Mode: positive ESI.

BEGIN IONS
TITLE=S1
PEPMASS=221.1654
122.0974 100 C8H12N+ loss of C5H9NO
105.0704 50 C8H9+
122.0556 12
106.0752 5
123.1040 5
END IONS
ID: C13H21N2O+; most likely C13H20N2O as [M+H]+. No structure assigned. Confidence 0.71. It comes off at 47 s.

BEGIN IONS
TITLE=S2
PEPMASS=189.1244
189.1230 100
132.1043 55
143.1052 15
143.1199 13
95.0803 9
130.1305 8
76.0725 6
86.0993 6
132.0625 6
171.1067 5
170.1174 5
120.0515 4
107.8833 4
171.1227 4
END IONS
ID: Best ion formula, uncertain: C8H17N2O3+. It comes off at 49 s.

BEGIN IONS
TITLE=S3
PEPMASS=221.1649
122.0970 100 C8H12N+ loss of C5H9NO
105.0715 47 C8H9+
120.0815 12 C8H10N+
122.0423 7
203.1111 7
105.0511 6
116.0600 6
100.0678 5
184.0819 4
176.1067 4 C11H14NO+ loss of C2H7N
123.1003 4
115.1013 4
90.0543 4
184.0984 4
END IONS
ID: Best ion formula, uncertain: C13H21N2O+. Confidence 0.58. It comes off at 50 s.

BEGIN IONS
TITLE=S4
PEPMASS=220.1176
220.1188 100 C9H18NO5+ (precursor)
122.0965 80 C8H12N+ loss of CH6O5
105.0683 35 C8H9+
184.0946 11 C9H14NO3+ loss of 2 H2O
202.1026 11
175.0888 8
105.0390 7
202.0538 7
123.1042 6
142.0818 5
145.0706 5
100.0668 4
110.0762 4
124.0722 4
END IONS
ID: Best ion formula, uncertain: C9H18NO5+. Confidence 0.66. It comes off at 52 s.
Structure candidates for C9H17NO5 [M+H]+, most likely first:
  pantothenic acid, CC(C)(CO)C(O)C(=O)NCCC(=O)O, p=17%
  none of these, p=83%

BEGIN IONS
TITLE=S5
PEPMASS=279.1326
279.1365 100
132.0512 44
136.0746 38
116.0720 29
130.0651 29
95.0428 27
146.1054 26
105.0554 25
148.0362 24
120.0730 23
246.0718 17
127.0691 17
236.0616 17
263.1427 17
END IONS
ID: Low-mass fragments fit 116.0720 C5H10NO2+. Ranked ion formulas (unconfirmed): C14H19N2O4+ (score 0.27, explains 54%). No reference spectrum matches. It comes off at 54 s.

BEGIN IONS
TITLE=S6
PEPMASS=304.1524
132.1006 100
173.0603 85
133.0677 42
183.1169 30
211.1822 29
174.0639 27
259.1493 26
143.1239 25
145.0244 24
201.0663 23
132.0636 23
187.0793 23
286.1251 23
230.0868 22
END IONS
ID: Low-mass fragments fit 132.0636 C5H10NO3+. No confident formula. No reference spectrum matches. It comes off at 58 s.

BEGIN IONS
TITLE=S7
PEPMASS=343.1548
163.0768 100 C10H11O2+
164.0793 28
211.0979 11 C11H15O4+
224.0358 9
157.0744 8
105.0288 8
267.0612 8
164.0275 8
271.9848 8
181.0224 8
331.2281 7
113.0740 7
127.0927 7
196.0824 7
END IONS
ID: Likely Di(propylene glycol) dibenzoate, CC(COCC(C)OC(=O)c1ccccc1)OC(=O)c1ccccc1 (C20H22O5, [M+H]+). Confidence 0.83. It comes off at 58 s.
Structure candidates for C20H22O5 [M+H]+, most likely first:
  Di(propylene glycol) dibenzoate, CC(COCC(C)OC(=O)c1ccccc1)OC(=O)c1ccccc1, p=83%
  none of these, p=17%

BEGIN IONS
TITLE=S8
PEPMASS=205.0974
188.0717 100 C11H10NO2+ loss of NH3
205.0973 24 C11H13N2O2+ (precursor)
146.0608 22 C9H8NO+ loss of C2H5NO
170.0638 14
159.0721 10
189.0742 10
181.0583 10
105.0326 7 C7H5O+
187.0974 7
159.0879 7
125.0340 6 C5H5N2O2+ loss of C6H8
104.0626 5
END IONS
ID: Likely Tryptophan, NC(Cc1c[nH]c2ccccc12)C(=O)O (C11H12N2O2, [M+H]+). Confidence 0.80. It comes off at 62 s.
Structure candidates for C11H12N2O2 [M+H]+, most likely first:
  Tryptophan, NC(Cc1c[nH]c2ccccc12)C(=O)O, p=80%
  none of these, p=20%

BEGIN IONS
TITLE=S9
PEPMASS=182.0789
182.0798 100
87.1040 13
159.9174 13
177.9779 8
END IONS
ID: Best ion formula, uncertain: C7H13NNaO3+. Another ion of the same compound would help confirm this. It comes off at 62 s.

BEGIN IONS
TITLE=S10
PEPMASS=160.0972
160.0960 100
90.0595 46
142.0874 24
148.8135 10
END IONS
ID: Best ion formula, uncertain: C7H14NO3+. It comes off at 64 s.

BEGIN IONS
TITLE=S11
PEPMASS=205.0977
188.0720 100 C11H10NO2+ loss of NH3
205.0950 32 C11H13N2O2+ (precursor)
189.0744 12
159.0909 9 C10H11N2+ tryptophan immonium
146.0634 8
188.0134 4
END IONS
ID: Likely Tryptophan, NC(Cc1c[nH]c2ccccc12)C(=O)O (C11H12N2O2, [M+H]+). A better scan would help confirm this. Confidence 0.79. It comes off at 65 s.
Structure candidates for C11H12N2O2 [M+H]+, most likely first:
  Tryptophan, NC(Cc1c[nH]c2ccccc12)C(=O)O, p=79%
  none of these, p=21%

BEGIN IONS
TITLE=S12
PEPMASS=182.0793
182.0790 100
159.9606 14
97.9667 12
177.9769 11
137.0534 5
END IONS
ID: Best ion formula, uncertain: C7H13NNaO3+. Another ion of the same compound would help confirm this. It comes off at 65 s.

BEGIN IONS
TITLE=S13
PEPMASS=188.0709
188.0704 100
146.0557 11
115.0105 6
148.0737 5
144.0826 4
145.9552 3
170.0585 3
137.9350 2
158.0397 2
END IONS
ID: Composition C11H10NO2+; not identified further. It comes off at 66 s.

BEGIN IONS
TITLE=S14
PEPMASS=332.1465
149.0598 100 C9H9O2+
150.0633 12
149.0228 11 C8H5O3+
315.1203 9 C18H19O5+ loss of NH3
216.0298 8 C11H6NO4+
228.0946 5
90.9460 5
176.0878 5
255.0956 5
215.1411 5 C15H19O+
103.0593 4
105.0373 4
315.1773 4
235.0644 4
END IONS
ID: Tentatively Diethylene glycol dibenzoate, O=C(OCCOCCOC(=O)c1ccccc1)c1ccccc1 or a related isomer (C18H18O5, [M+NH4]+). Confidence 0.52. It comes off at 66 s.
Structure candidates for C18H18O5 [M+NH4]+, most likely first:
  Diethylene glycol dibenzoate, O=C(OCCOCCOC(=O)c1ccccc1)c1ccccc1, p=36%
  none of these, p=64%

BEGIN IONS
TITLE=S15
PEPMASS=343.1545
163.0752 100 C10H11O2+
182.0803 21
183.1041 16
164.0783 10
184.1098 9
298.1841 6
280.1606 5
116.0689 5
188.0644 5
191.1422 5 C13H19O+
254.1398 4
261.1572 4
106.0366 4
END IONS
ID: [M+H]+ of C20H22O5; best candidate, uncertain: Di(propylene glycol) dibenzoate, CC(COCC(C)OC(=O)c1ccccc1)OC(=O)c1ccccc1. A better scan would help confirm this. Confidence 0.56. It comes off at 72 s.
Structure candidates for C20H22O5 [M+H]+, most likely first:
  Di(propylene glycol) dibenzoate, CC(COCC(C)OC(=O)c1ccccc1)OC(=O)c1ccccc1, p=56%
  2-(2-benzoyloxypropoxy)propyl benzoate, CC(COC(=O)c1ccccc1)OCC(C)OC(=O)c1ccccc1, p=10%
  3-(3-benzoyloxypropoxy)propyl benzoate, O=C(OCCCOCCCOC(=O)c1ccccc1)c1ccccc1, p=9%
  2-(1-benzoyloxypropan-2-yloxy)propyl benzoate, CC(COC(=O)c1ccccc1)OC(C)COC(=O)c1ccccc1, p=8%
  none of these, p=17%

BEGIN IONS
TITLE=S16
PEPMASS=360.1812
163.0748 100 C10H11O2+
105.0323 29 C7H5O+
205.0990 21
310.9453 13
125.1116 12
165.0689 12 C13H9+
188.0716 10 C11H10NO2+
105.0729 10
233.0181 10
233.0767 10
126.0470 9
157.1392 9
175.0701 9
188.0545 9 C7H10NO5+
END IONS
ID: Best ion formula, uncertain: C20H26NO5+. Confidence 0.69. It comes off at 74 s.
Structure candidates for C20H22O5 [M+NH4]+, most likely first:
  Di(propylene glycol) dibenzoate, CC(COCC(C)OC(=O)c1ccccc1)OC(=O)c1ccccc1, p=30%
  2-(2-benzoyloxypropoxy)propyl benzoate, CC(COC(=O)c1ccccc1)OCC(C)OC(=O)c1ccccc1, p=12%
  none of these, p=58%

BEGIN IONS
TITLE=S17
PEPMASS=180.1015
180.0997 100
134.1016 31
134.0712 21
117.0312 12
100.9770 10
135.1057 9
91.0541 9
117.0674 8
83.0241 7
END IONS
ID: Composition C10H14NO2+; not identified further. It comes off at 79 s.

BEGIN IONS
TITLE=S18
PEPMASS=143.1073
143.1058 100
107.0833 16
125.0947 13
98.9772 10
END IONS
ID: Composition C8H15O2+; not identified further. A better scan would help confirm this. It comes off at 79 s.

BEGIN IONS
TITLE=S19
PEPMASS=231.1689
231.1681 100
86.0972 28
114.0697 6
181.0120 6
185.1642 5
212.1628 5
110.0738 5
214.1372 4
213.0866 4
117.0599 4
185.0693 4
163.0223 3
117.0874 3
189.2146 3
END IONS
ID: Losses from the precursor: CH2O2 to 185.1642. Low-mass fragments fit 86.0972 C5H12N+. Ranked ion formulas (unconfirmed): C11H23N2O3+ (score 0.28, explains 29%). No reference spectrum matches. It comes off at 80 s.

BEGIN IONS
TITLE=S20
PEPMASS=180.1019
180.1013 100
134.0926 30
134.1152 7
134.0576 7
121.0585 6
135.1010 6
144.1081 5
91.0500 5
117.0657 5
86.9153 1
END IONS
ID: Composition C10H14NO2+; not identified further. It comes off at 80 s.

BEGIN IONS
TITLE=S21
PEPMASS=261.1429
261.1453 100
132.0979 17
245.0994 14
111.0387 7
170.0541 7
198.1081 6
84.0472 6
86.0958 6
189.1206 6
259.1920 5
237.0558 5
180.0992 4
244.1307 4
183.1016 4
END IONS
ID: Composition C11H21N2O5+; not identified further. A better scan would help confirm this. It comes off at 82 s.

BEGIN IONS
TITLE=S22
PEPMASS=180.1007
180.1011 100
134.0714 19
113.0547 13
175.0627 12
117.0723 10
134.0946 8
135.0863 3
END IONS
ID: Best ion formula, uncertain: C10H14NO2+. It comes off at 82 s.

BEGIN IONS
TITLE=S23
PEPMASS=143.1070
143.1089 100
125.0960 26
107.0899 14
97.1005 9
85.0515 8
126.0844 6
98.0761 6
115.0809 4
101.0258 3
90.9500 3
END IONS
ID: Losses from the precursor: H2O to 125.0960. Low-mass fragments fit 97.1005 C7H13+. No confident formula. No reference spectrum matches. It comes off at 83 s.

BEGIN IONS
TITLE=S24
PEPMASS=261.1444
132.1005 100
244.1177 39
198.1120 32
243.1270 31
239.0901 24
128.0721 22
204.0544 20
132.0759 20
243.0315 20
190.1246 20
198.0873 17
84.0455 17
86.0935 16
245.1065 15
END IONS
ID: Losses from the precursor: NH3 to 244.1177, C5H7NO3 to 132.1005. Ranked ion formulas (unconfirmed): C11H21N2O5+ (score 0.58, explains 53%). The first would be C11H20N2O5 as [M+H]+. Assuming C11H21N2O5+: main product ions: 244.1177 C11H18NO5+, 198.1120 C10H16NO3+, 132.1005 C6H14NO2+, 128.0721 C6H10NO2+, 84.0455 C4H6NO+. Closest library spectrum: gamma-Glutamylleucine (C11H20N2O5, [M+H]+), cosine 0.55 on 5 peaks; too weak to name it. It comes off at 83 s.

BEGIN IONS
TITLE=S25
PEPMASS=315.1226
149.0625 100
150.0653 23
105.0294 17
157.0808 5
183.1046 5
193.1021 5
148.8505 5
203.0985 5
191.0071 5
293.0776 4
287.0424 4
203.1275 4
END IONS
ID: Best ion formula, uncertain: C18H19O5+. A better scan would help confirm this. Some main peaks are unassigned, so the spectrum may be mixed. It comes off at 85 s.

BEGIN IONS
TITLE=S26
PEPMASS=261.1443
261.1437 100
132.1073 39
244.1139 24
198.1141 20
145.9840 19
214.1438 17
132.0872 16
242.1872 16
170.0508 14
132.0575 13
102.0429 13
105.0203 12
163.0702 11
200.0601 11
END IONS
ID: Composition C11H21N2O5+; not identified further. A better scan would help confirm this. It comes off at 86 s.

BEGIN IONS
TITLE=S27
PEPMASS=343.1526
163.0755 100 C10H11O2+
183.0995 28 C10H15O3+
164.0831 12
105.0336 11 C7H5O+
147.0750 7
195.1083 6
165.0813 5
116.0753 5
163.0042 5
225.0396 5
326.0127 5
226.1390 4
181.0622 4
158.0638 4
END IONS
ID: [M+H]+ of C20H22O5; best candidate, uncertain: Di(propylene glycol) dibenzoate, CC(COCC(C)OC(=O)c1ccccc1)OC(=O)c1ccccc1. Confidence 0.54. It comes off at 90 s.
Structure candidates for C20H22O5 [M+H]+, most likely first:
  Di(propylene glycol) dibenzoate, CC(COCC(C)OC(=O)c1ccccc1)OC(=O)c1ccccc1, p=54%
  2-(2-benzoyloxypropoxy)propyl benzoate, CC(COC(=O)c1ccccc1)OCC(C)OC(=O)c1ccccc1, p=20%
  3-(3-benzoyloxypropoxy)propyl benzoate, O=C(OCCCOCCCOC(=O)c1ccccc1)c1ccccc1, p=6%
  2-(1-benzoyloxypropan-2-yloxy)propyl benzoate, CC(COC(=O)c1ccccc1)OC(C)COC(=O)c1ccccc1, p=6%
  none of these, p=14%

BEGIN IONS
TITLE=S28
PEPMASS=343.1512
163.0749 100 C10H11O2+
105.0318 19 C7H5O+
183.1008 14 C10H15O3+
164.0772 9
230.0668 7
116.0751 7
163.0382 7 C9H7O3+
105.0084 6
299.1088 6
252.0827 5
162.9222 5
161.1034 5
300.0203 5
313.1555 5
END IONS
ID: [M+H]+ of C20H22O5; best candidate, uncertain: Di(propylene glycol) dibenzoate, CC(COCC(C)OC(=O)c1ccccc1)OC(=O)c1ccccc1. Confidence 0.58. It comes off at 92 s.
Structure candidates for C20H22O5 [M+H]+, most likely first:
  Di(propylene glycol) dibenzoate, CC(COCC(C)OC(=O)c1ccccc1)OC(=O)c1ccccc1, p=58%
  2-(2-benzoyloxypropoxy)propyl benzoate, CC(COC(=O)c1ccccc1)OCC(C)OC(=O)c1ccccc1, p=9%
  3-(3-benzoyloxypropoxy)propyl benzoate, O=C(OCCCOCCCOC(=O)c1ccccc1)c1ccccc1, p=6%
  none of these, p=27%

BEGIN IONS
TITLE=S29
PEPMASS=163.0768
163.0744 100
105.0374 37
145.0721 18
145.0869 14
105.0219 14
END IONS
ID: Best ion formula, uncertain: C10H11O2+. A better scan would help confirm this. It comes off at 92 s.

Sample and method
Source given for the study: environmental samples
Mass spectrometer: maXis
Sample: material: soil swab near human cadaver; treatment: cadaver decomposition; method: reverse phase C18, positive ESI, maXis II; setting: semi-arid steppe facility
Data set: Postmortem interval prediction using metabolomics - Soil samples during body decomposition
